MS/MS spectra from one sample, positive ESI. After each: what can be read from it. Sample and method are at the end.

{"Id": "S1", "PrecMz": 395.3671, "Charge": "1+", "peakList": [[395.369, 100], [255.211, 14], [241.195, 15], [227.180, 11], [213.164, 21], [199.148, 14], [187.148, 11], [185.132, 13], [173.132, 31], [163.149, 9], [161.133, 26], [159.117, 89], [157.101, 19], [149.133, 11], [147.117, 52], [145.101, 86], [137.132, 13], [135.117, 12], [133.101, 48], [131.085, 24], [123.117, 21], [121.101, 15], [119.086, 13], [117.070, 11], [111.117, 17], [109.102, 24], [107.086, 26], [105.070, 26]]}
Small ions: 173.132 C13H17+, 163.149 C12H19+, 161.133 C12H17+, 159.117 C12H15+, 157.101 C12H13+, 149.133 C11H17+, 147.117 C11H15+, 145.101 C11H13+, 137.132 C10H17+, 135.117 C10H15+, 133.101 C10H13+, 131.085 C10H11+, 123.117 C9H15+, 121.101 C9H13+, 119.086 C9H11+, 117.070 C9H9+, 111.117 C8H15+, 109.102 C8H13+, 107.086 C8H11+, 105.070 C8H9+. Observed at 490 s.

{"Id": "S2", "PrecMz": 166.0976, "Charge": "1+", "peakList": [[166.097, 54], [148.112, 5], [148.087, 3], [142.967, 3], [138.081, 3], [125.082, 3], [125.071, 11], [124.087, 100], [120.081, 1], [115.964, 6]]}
Small ions: 125.071 C6H9N2O+, 124.087 C6H10N3+. Observed at 495 s.

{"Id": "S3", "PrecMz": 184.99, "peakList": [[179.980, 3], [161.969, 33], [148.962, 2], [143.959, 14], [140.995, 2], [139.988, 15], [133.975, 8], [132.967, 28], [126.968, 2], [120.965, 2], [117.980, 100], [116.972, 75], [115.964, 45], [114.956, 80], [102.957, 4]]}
Reads as inorganic or metal-containing ion. (p = 0.80). Observed at 506 s.

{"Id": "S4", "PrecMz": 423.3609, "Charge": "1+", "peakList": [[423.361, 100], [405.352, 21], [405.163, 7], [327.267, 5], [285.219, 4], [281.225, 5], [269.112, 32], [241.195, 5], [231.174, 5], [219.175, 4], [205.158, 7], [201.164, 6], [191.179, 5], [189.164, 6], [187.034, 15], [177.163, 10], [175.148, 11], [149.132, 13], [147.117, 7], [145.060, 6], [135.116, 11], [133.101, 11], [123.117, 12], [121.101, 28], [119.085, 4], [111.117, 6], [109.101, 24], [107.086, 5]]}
Small ions: 149.132 C11H17+, 147.117 C11H15+, 135.116 C10H15+, 133.101 C10H13+, 123.117 C9H15+, 121.101 C9H13+, 119.085 C9H11+, 111.117 C8H15+, 109.101 C8H13+, 107.086 C8H11+. Observed at 503 s.

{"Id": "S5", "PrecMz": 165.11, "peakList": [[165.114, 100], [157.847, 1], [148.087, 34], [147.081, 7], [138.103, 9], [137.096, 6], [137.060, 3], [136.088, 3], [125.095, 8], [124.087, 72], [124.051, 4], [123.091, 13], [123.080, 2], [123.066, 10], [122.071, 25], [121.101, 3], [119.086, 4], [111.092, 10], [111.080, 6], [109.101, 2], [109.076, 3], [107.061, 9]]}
Small ions: 111.092 C6H11N2+. Observed at 517 s.

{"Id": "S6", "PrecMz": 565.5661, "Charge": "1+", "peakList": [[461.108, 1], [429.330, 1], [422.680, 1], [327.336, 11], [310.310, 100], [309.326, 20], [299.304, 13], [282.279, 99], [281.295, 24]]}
Not annotated. Observed at 516 s.

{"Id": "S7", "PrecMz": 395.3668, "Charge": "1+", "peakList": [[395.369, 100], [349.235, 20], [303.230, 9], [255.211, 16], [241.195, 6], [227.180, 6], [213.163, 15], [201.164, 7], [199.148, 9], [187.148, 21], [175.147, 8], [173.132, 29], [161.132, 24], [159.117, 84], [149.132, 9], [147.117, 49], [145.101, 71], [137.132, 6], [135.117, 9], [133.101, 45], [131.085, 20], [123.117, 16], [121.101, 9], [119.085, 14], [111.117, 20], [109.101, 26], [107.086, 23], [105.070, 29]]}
Small ions: 173.132 C13H17+, 161.132 C12H17+, 159.117 C12H15+, 149.132 C11H17+, 147.117 C11H15+, 145.101 C11H13+, 137.132 C10H17+, 135.117 C10H15+, 133.101 C10H13+, 131.085 C10H11+, 123.117 C9H15+, 121.101 C9H13+, 119.085 C9H11+, 111.117 C8H15+, 109.101 C8H13+, 107.086 C8H11+, 105.070 C8H9+. Observed at 512 s.

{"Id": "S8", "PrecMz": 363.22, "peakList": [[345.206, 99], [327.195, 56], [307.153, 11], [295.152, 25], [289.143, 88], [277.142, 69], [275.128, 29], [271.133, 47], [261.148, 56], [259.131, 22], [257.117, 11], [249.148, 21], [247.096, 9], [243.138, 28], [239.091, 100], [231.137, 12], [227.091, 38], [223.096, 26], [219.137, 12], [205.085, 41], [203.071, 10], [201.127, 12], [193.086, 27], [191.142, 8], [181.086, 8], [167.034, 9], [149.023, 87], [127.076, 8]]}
Small ions: 127.076 C7H11O2+. Observed at 517 s.

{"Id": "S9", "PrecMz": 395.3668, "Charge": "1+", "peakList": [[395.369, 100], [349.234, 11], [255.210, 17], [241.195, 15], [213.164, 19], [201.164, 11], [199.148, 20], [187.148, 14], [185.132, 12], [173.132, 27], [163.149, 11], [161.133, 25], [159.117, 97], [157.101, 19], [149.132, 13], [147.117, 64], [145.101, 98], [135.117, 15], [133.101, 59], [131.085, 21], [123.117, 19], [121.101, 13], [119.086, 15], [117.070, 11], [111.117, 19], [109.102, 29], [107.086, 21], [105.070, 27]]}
Small ions: 173.132 C13H17+, 163.149 C12H19+, 161.133 C12H17+, 159.117 C12H15+, 157.101 C12H13+, 149.132 C11H17+, 147.117 C11H15+, 145.101 C11H13+, 135.117 C10H15+, 133.101 C10H13+, 131.085 C10H11+, 123.117 C9H15+, 121.101 C9H13+, 119.086 C9H11+, 117.070 C9H9+, 111.117 C8H15+, 109.102 C8H13+, 107.086 C8H11+, 105.070 C8H9+. Observed at 502 s.

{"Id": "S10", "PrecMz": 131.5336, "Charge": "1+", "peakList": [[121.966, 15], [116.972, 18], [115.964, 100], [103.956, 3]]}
Reads as inorganic or metal-containing ion. (p = 0.80). Observed at 514 s.

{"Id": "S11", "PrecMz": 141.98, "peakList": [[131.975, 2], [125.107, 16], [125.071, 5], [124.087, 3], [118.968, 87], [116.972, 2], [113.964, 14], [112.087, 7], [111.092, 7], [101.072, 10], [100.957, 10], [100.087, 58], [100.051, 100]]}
Unassigned. Observed at 516 s.

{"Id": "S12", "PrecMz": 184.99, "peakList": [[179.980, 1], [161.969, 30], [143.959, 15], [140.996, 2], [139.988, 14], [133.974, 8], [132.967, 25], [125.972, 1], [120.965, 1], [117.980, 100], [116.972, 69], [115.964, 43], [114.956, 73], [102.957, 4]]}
Reads as inorganic or metal-containing ion. (p = 0.80). Observed at 511 s.

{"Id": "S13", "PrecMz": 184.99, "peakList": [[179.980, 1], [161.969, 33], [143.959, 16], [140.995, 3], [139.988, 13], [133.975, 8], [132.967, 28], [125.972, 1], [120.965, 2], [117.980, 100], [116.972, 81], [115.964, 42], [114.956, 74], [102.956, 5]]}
Reads as inorganic or metal-containing ion. (p = 0.80). Observed at 500 s.

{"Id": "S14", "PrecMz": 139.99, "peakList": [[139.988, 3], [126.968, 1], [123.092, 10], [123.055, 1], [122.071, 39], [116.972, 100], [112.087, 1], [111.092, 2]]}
Not annotated. Observed at 514 s.

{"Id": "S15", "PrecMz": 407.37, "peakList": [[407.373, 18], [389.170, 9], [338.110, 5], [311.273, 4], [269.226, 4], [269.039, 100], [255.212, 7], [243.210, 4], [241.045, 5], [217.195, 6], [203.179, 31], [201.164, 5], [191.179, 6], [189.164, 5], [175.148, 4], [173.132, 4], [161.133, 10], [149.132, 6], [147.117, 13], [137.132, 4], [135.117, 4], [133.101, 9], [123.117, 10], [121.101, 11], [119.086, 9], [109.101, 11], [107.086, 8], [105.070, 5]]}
Small ions: 161.133 C12H17+, 149.132 C11H17+, 147.117 C11H15+, 133.101 C10H13+, 123.117 C9H15+, 121.101 C9H13+, 119.086 C9H11+, 109.101 C8H13+, 107.086 C8H11+, 105.070 C8H9+. Observed at 495 s.

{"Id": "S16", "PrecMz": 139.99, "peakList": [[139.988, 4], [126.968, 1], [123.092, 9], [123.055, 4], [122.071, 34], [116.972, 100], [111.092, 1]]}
No annotation. Observed at 507 s.

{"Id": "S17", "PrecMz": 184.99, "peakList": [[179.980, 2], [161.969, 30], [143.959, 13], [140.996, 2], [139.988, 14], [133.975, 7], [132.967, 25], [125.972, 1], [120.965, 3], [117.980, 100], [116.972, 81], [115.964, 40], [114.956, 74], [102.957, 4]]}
Reads as inorganic or metal-containing ion. (p = 0.80). Observed at 487 s.

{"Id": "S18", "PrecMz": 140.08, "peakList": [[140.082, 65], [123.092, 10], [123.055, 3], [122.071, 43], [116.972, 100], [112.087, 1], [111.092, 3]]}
Small ions: 122.071 C6H8N3+. Observed at 515 s.

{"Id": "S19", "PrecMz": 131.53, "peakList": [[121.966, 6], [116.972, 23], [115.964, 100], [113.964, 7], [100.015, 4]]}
Reads as inorganic or metal-containing ion. (p = 0.80). Observed at 486 s.

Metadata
The study covers: Homo sapiens, Felis catus
MS platform: qExactive
Study design: Swab samples from skin, mouth, stool, fermented foods and household surfaces were collected from people who ferment foods at home, to study the chemical ecology of home food fermentation. Samples were analysed by untargeted LC-MS/MS within 48 hours of collection.
This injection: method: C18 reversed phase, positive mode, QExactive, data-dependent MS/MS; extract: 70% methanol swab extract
Dataset: Fermentation Festival Samples GNPS
Keywords: Fermentation
Repository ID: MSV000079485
